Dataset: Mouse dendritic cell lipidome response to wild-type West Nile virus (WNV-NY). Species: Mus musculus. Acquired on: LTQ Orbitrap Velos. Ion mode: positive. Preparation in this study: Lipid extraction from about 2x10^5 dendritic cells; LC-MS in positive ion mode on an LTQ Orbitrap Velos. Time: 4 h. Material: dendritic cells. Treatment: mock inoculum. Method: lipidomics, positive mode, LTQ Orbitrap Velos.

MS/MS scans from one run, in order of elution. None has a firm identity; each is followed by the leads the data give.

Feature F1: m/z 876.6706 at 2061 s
858.3635,2
841.1351,2
804.3279,2
689.3361,2
577.5230,3
511.0312,2
495.0457,2
403.0563,2
319.1186,2
238.8766,2
201.0706,2
177.1138,21 [C8H17O4+]
161.0795,2
159.1018,2
138.9311,2
133.0872,100 [C6H13O3+]
131.0717,7 [C6H11O3+]
125.1336,3
117.0923,20 [C6H13O2+]
115.0765,2
113.0609,2
111.1174,5 [C8H15+]
97.1022,10 [C7H13+]
91.0114,2
-> Tentatively CCCCCCCCCCCCCCCCOCCOCCOCCOCCOCCOCCOCCOCCOCCOCCOCCOCCOCCOCCO or a related isomer (C44H90O15, [M+NH4]+). Likely class: Organooxygen compounds. Estimated probability 0.51.
Ranked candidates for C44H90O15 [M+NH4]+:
- CCCCCCCCCCCCCCCCOCCOCCOCCOCCOCCOCCOCCOCCOCCOCCOCCOCCOCCOCCO (0.29)
- none of these (0.71)

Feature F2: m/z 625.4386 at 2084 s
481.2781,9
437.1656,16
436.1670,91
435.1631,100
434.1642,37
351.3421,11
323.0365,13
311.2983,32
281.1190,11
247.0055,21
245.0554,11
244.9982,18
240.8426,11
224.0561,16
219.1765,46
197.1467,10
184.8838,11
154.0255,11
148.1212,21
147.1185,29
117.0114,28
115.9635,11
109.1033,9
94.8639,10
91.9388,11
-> Low-mass fragments fit 147.1185 C11H15+, 109.1033 C8H13+.

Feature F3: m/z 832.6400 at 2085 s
832.6412,2 [C42H90NO14+ (precursor)]
815.6130,1
561.4982,2
357.3390,2
313.3137,4 [C20H41O2+]
291.2204,1
269.2851,2
265.1664,1
233.1773,6 [C12H25O4+]
225.2599,2
221.1407,6 [C10H21O5+]
184.0751,8
179.1298,1
177.1139,35 [C8H17O4+]
175.1346,10 [C9H19O3+]
175.0984,5 [C8H15O4+]
161.1190,3
157.1239,5 [C9H17O2+]
141.1653,1
135.1028,2
133.0872,100 [C6H13O3+]
131.0717,6 [C6H11O3+]
125.1333,2
117.0922,33 [C6H13O2+]
115.0765,10 [C6H11O2+]
113.1333,2
111.1181,6 [C8H15+]
108.0865,2
101.0974,1
99.1181,1
99.0816,4
97.1023,7 [C7H13+]
97.0660,1
-> Tentatively CCCCCCCCCCCCCCCCOCCOCCOCCOCCOCCOCCOCCOCCOCCOCCOCCOCCOCCO or a related isomer (C42H86O14, [M+NH4]+). Likely class: Organooxygen compounds. Estimated probability 0.52.
Ranked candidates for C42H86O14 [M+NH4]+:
- CCCCCCCCCCCCCCCCOCCOCCOCCOCCOCCOCCOCCOCCOCCOCCOCCOCCOCCO (0.34)
- none of these (0.66)

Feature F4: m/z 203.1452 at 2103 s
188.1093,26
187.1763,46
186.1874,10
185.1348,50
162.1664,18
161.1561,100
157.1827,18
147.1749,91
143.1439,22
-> Neutral losses: H2O to 185.1348.

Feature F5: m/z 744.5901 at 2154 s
726.7195,1
659.2946,4
625.6850,1
616.7180,1
603.5538,1
219.1746,1
184.0754,10 [C9H12O4+•]
177.1140,21 [C8H17O4+]
175.0989,2
135.1020,1
133.0873,100 [C6H13O3+]
131.0715,5 [C6H11O3+]
117.0923,14 [C6H13O2+]
113.1345,2
111.1181,6 [C8H15+]
107.9673,1
99.1182,2
97.1023,9 [C7H13+]
93.0044,1
-> Tentatively CCCCCCCCCCCCCCCCOCCOCCOCCOCCOCCOCCOCCOCCOCCOCCOCCO or a related isomer (C38H78O12, [M+NH4]+). Estimated probability 0.68.

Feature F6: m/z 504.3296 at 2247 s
487.2992,15 [C29H44O4P+ (loss of NH3)]
445.9849,4
431.2387,64 [C25H36O4P+ (loss of C4H11N)]
376.3333,3
375.1755,100 [C21H28O4P+]
359.9402,3
340.8274,4
319.1140,6 [C17H20O4P+]
292.6906,4
169.1857,3
135.0411,4
108.0458,20
93.9695,4
-> Ion formula probably C29H47NO4P+. Estimated probability 0.59.
Ranked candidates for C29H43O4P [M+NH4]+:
- CC(C)(C)c1cc2c(c(C(C)(C)C)c1)OP(=O)(O)Oc1c(cc(C(C)(C)C)cc1C(C)(C)C)C2 (0.47)
- none of these (0.53)

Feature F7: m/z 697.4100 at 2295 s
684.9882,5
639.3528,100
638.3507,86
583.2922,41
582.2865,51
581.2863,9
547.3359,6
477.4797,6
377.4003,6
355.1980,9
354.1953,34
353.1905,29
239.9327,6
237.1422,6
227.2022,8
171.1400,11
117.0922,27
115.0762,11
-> Formula candidates: C37H58N2NaO9+, score 0.17.

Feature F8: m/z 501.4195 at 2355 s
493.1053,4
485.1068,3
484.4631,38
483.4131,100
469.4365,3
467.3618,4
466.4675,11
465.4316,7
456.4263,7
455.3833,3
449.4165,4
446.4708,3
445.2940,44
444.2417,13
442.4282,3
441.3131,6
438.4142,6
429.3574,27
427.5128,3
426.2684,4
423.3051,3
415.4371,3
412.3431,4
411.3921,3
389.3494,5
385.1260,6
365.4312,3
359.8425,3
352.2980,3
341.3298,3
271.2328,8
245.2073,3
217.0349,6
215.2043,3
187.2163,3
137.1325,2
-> Ion formula probably C29H57O6+.

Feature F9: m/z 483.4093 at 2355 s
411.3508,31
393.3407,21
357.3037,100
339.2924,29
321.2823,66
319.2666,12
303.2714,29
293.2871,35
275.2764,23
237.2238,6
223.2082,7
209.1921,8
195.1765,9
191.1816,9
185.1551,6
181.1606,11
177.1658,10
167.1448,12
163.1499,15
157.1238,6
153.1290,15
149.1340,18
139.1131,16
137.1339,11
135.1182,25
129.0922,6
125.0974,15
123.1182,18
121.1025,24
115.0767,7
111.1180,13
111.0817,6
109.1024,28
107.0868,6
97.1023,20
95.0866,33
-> Formula candidates: C29H55O5+, score 0.68. If right, neutral C29H54O5, [M+H]+. If C29H55O5+: peaks explained: 411.3508 C25H47O4+, 393.3407 C25H45O3+, 357.3037 C21H41O4+, 339.2924 C21H39O3+, 321.2823 C21H37O2+, 293.2871 C20H37O+, 275.2764 C20H35+, 237.2238 C16H29O+, 223.2082 C15H27O+, 209.1921 C14H25O+, 195.1765 C13H23O+, 191.1816 C14H23+, 185.1551 C11H21O2+, 181.1606 C12H21O+, 177.1658 C13H21+, 167.1448 C11H19O+, 163.1499 C12H19+, 157.1238 C9H17O2+, 153.1290 C10H17O+, 149.1340 C11H17+, 139.1131 C9H15O+, 137.1339 C10H17+, 135.1182 C10H15+, 129.0922 C7H13O2+, 125.0974 C8H13O+, 123.1182 C9H15+, 121.1025 C9H13+, 115.0767 C6H11O2+, 111.1180 C8H15+, 111.0817 C7H11O+, 109.1024 C8H13+, 107.0868 C8H11+, 97.1023 C7H13+, 95.0866 C7H11+.

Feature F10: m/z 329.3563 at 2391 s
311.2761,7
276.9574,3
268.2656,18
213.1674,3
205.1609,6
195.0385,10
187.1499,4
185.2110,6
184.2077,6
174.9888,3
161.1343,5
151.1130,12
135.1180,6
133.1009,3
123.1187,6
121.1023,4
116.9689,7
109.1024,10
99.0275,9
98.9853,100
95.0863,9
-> Low-mass fragments fit 123.1187 C9H15+, 109.1024 C8H13+, 95.0863 C7H11+.

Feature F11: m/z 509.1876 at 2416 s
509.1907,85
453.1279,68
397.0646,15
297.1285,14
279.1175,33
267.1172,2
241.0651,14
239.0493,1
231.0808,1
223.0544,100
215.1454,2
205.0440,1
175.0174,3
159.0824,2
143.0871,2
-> Reads as metal adduct ion. Estimated probability 0.66.

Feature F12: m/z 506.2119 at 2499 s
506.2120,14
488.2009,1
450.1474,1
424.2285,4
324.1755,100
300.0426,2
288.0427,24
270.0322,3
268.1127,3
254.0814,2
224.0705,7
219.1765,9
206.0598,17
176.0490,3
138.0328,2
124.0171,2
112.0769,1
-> Formula candidates: C22H38NO8P2+, score 0.54. If right, neutral C22H37NO8P2, [M+H]+. If C22H38NO8P2+: assigned ions: 424.2285 C22H35NO5P+, 324.1755 C17H27NO3P+, 288.0427 C7H16NO7P2+, 224.0705 C7H15NO5P+, 219.1765 C15H23O+, 206.0598 C7H13NO4P+.

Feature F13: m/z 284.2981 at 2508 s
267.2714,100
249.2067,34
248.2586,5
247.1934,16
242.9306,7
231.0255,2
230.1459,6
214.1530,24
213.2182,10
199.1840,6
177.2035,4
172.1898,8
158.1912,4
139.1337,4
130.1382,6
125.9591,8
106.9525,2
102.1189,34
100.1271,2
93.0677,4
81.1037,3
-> The ion is C18H38NO+.

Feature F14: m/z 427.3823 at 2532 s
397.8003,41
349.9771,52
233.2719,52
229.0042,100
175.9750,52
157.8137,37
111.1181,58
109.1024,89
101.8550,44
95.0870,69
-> Ion formula probably C26H51O4+. This ion alone may not settle the call.

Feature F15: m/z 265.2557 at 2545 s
265.2556,100 [C18H33O+ (precursor)]
247.2447,18 [C18H31+ (loss of H2O)]
205.1970,1
195.1767,1
191.1815,2 [C14H23+ (loss of C4H10O)]
181.1602,1 [C12H21O+ (loss of C6H12)]
177.1657,2 [C13H21+ (loss of C5H12O)]
167.1449,1 [C11H19O+ (loss of C7H14)]
165.1655,2 [C12H21+]
163.1500,4 [C12H19+]
155.1447,1 [C10H19O+]
153.1291,1 [C10H17O+]
151.1498,3 [C11H19+]
149.1341,5 [C11H17+]
141.1289,1 [C9H17O+]
139.1131,2 [C9H15O+]
137.1339,3 [C10H17+]
135.1183,8 [C10H15+]
127.1129,1 [C8H15O+]
125.1339,2 [C9H17+]
125.0973,3 [C8H13O+]
123.1181,4 [C9H15+]
121.1025,5 [C9H13+]
113.0974,1 [C7H13O+]
111.1181,7 [C8H15+]
111.0817,6 [C7H11O+]
109.1024,8 [C8H13+]
107.0867,2 [C8H11+]
99.0815,1 [C6H11O+]
97.1023,12 [C7H13+]
97.0659,3 [C6H9O+]
95.0866,9 [C7H11+]
93.0710,1 [C7H9+]
-> The ion is C18H33O+. Estimated probability 1.00.

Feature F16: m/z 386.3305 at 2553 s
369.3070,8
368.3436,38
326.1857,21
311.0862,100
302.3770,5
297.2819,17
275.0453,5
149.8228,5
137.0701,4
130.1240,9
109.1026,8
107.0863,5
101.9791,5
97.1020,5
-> Low-mass fragments fit 109.1026 C8H13+, 97.1020 C7H13+.
